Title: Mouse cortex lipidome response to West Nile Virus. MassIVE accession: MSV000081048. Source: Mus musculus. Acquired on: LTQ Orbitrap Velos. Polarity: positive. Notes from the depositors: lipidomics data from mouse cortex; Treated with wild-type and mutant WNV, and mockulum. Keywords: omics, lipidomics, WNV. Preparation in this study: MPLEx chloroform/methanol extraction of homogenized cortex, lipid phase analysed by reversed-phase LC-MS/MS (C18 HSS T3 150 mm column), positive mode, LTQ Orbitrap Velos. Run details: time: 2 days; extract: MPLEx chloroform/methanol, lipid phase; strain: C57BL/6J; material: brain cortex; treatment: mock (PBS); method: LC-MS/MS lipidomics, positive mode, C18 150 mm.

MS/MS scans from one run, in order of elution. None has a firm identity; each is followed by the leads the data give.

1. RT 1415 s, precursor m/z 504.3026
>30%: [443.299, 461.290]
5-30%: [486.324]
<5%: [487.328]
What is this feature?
The ion is C23H48NNaO7P+. This scan alone may not settle the call.

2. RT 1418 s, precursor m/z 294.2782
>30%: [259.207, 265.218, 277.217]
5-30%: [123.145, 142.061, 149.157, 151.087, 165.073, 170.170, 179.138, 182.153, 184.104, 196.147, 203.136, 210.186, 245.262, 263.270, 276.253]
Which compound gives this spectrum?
Tentative composition C19H36NO+. This scan alone may not settle the call.

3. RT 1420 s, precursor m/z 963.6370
>30%: [482.339 [C27H49NO4P+]]
5-30%: [341.292, 464.301 [C26H42NO6+]]
<5%: [421.309, 465.091, 945.649]
What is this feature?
The ion is C46H97N2O14P2+. This scan alone may not settle the call. (p = 0.95)

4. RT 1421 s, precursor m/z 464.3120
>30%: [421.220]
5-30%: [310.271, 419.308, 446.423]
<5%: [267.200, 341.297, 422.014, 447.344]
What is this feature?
The ion is C23H47NO6P+. This scan alone may not settle the call. Much of the strong signal is not assigned to this ion.

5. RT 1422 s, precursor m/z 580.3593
>30%: [439.318 [C22H48O6P+], 562.361]
5-30%: [525.207]
<5%: [440.001, 519.299, 520.327, 537.395]
What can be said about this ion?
The ion is C28H55NO9P+. Likely class: Glycerophospholipids. This scan alone may not settle the call. (p = 0.97)

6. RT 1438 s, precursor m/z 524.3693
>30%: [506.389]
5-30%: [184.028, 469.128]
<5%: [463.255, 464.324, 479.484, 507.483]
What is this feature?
Tentative composition C26H55NO7P+. Much of the strong signal is not assigned to this ion.

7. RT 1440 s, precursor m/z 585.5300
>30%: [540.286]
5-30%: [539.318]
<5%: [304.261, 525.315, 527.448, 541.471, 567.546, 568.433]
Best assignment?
The ion is C36H70N2NaO2+. Another ion of the same compound would help confirm this. Much of the strong signal is not assigned to this ion.

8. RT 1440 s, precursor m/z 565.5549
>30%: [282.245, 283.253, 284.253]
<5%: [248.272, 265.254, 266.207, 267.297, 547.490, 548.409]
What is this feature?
Tentative composition C36H71N2O2+. The selected precursor is its M+2 isotope peak.

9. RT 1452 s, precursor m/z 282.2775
>30%: [247.242 [C18H31+], 265.252 [C18H33O+], 282.279 [C18H36NO+ precursor]]
5-30%: [95.085 [C7H11+], 97.101 [C7H13+], 100.076 [C5H10NO+], 109.101 [C8H13+], 111.080 [C7H11O+], 111.117 [C8H15+], 114.091 [C6H12NO+], 121.101 [C9H13+], 123.117 [C9H15+], 128.107 [C7H14NO+], 135.117 [C10H15+], 142.122 [C8H16NO+], 149.132 [C11H17+], 163.148, 177.163]
Annotation?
A weak lead: FA 18:1 amide, C18H35NO, [M+H]+. (p = 0.50)

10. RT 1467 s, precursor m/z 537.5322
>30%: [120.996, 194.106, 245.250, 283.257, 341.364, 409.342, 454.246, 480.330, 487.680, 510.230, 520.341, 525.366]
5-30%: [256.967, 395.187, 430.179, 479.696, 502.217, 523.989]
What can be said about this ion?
Reads as siloxane background ion. This scan alone may not settle the call. (p = 0.88)

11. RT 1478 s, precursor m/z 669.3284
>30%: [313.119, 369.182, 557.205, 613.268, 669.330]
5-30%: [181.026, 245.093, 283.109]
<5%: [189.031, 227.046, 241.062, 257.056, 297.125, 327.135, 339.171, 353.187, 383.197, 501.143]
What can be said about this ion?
Precursor loses C4H8 to 613.268. Formula candidates: C41H46N2NaO5+ (100% of fragment height). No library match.

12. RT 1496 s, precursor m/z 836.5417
>30%: [651.570 [C44H75O3+]]
5-30%: [695.617, 738.715, 749.633, 818.626]
<5%: [184.042, 267.218, 341.374, 398.321, 416.328, 652.492, 677.521, 713.692, 748.530, 751.218, 793.581, 800.678, 819.403]
Which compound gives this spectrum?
Tentative composition C46H79NO10P+. This scan alone may not settle the call. (p = 0.70)

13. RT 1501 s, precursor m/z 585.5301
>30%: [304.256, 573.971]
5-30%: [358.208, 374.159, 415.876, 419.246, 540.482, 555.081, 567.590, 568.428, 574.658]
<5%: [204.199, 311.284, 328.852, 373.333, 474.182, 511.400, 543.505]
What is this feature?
The ion is C36H70N2NaO2+. Another ion of the same compound would help confirm this. Much of the strong signal is not assigned to this ion.

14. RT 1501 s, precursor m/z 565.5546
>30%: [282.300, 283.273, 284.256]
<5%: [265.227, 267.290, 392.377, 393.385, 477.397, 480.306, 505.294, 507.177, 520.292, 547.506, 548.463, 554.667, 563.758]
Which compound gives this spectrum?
Tentative composition C36H71N2O2+. The selected precursor is its M+2 isotope peak.

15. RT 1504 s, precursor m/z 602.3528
>30%: [602.355 [C34H49N3NaO5+ precursor]]
5-30%: [166.022 [C4H5N3NaO3+], 219.174 [C15H23O+ (*Cc1cc(C(C)(C)C)c(O)c(C(C)(C)C)c1)], 384.189 [C19H27N3NaO4+]]
<5%: [137.059, 211.096 [C11H15O4+], 241.156 [C15H22NaO+], 461.362]
Which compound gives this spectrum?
[M+Na]+ of C34H49N3O5, probably Cn1c(=O)n(Cc2cc(C(C)(C)C)c(O)c(C(C)(C)C)c2)c(=O)n(Cc2cc(C(C)(C)C)c(O)c(C(C)(C)C)c2)c1=O. Likely class: Benzene and substituted derivatives. (p = 0.77).
Ranked candidates for C34H49N3O5 [M+Na]+: Cn1c(=O)n(Cc2cc(C(C)(C)C)c(O)c(C(C)(C)C)c2)c(=O)n(Cc2cc(C(C)(C)C)c(O)c(C(C)(C)C)c2)c1=O: 77%; other: 23%

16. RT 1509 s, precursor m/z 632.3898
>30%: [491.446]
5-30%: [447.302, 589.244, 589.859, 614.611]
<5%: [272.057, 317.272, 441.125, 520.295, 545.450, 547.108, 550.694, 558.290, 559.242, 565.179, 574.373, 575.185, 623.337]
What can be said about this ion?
The ion is C32H59NO9P+. This scan alone may not settle the call.

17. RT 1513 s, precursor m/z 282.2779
>30%: [247.242 [C18H31+], 265.252 [C18H33O+], 282.279 [C18H36NO+ precursor]]
5-30%: [95.085 [C7H11+], 97.101 [C7H13+], 100.076 [C5H10NO+], 109.101 [C8H13+], 111.080 [C7H11O+], 111.117 [C8H15+], 114.091 [C6H12NO+], 121.101 [C9H13+], 123.117 [C9H15+], 125.096 [C8H13O+], 128.107 [C7H14NO+], 135.117 [C10H15+], 142.122 [C8H16NO+], 149.132 [C11H17+], 163.148]
Annotation?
A weak lead: FA 18:1 amide, C18H35NO, [M+H]+. (p = 0.53)

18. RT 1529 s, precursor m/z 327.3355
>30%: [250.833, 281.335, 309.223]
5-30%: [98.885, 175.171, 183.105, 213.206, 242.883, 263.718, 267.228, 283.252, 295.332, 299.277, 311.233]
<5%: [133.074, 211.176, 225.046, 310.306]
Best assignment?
The ion is C20H43N2O+. This scan alone may not settle the call. Much of the strong signal is not assigned to this ion.

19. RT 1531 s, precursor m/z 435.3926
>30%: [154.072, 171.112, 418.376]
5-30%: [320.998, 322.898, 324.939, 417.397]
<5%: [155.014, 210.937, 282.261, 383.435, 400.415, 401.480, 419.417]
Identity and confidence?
The ion is C27H51N2O2+. This scan alone may not settle the call. Much of the strong signal is not assigned to this ion.

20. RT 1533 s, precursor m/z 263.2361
>30%: [263.236 [C18H31O+ precursor]]
5-30%: [95.085 [C7H11+], 109.101 [C8H13+], 123.116 [C9H15+], 137.132 [C10H17+], 245.226 [C18H29+]]
<5%: [107.085 [C8H11+], 121.101 [C9H13+], 133.101 [C10H13+], 135.116 [C10H15+], 147.116 [C11H15+], 149.132 [C11H17+], 151.148 [C11H19+], 161.132 [C12H17+], 163.148 [C12H19+], 165.163 [C12H21+], 175.148 [C13H19+], 189.163 [C14H21+]]
Identity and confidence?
The ion is C18H31O+. Likely class: Fatty Acyls. (p = 1.00)

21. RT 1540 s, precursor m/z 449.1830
>30%: [117.010, 147.020 [C5H8O3P+], 294.315]
5-30%: [97.005 [CH6O3P+], 147.117 [C11H15+], 149.036 [C5H10O3P+], 159.020 [C6H8O3P+], 165.031 [C5H10O4P+], 179.046 [C6H12O4P+], 197.057, 213.007 [C5H11O5P2+], 243.017 [C6H13O6P2+], 260.974, 295.318, 393.068]
<5%: [181.008, 211.051 [C10H12O3P+], 361.095 [C15H23O6P2+]]
Best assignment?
Tentative composition C20H35O7P2+. (p = 0.58)

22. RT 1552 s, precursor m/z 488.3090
>30%: [445.268 [C21H43NaO6P+]]
5-30%: [176.992 [C3H7NaO5P+], 488.308 [C23H48NNaO6P+ precursor]]
<5%: [120.966, 145.997, 195.003, 365.302, 427.258 [C21H41NaO5P+]]
Which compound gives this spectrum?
Probably LPE O-18:1, C23H48NO6P, as [M+Na]+. (p = 0.72)

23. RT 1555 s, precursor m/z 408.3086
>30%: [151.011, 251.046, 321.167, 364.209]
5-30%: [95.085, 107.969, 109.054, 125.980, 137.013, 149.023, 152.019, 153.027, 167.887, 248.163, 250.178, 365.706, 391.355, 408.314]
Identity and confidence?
Tentative composition C24H42NO4+. This scan alone may not settle the call. Much of the strong signal is not assigned to this ion.

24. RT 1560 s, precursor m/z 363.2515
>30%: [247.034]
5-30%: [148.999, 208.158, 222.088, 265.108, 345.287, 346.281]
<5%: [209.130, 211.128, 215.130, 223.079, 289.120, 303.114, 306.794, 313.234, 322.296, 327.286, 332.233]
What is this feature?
Tentative composition C22H35O4+. Much of the strong signal is not assigned to this ion.

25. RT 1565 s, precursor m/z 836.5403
>30%: [651.506 [C38H69NO7+•]]
5-30%: [695.589, 738.643, 749.518, 793.532, 818.638]
<5%: [183.987, 341.391, 508.329, 526.455, 592.285, 652.397, 669.515, 672.228, 713.694, 775.596, 776.863, 777.592]
Annotation?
Tentative composition C46H79NO10P+. (p = 0.58)
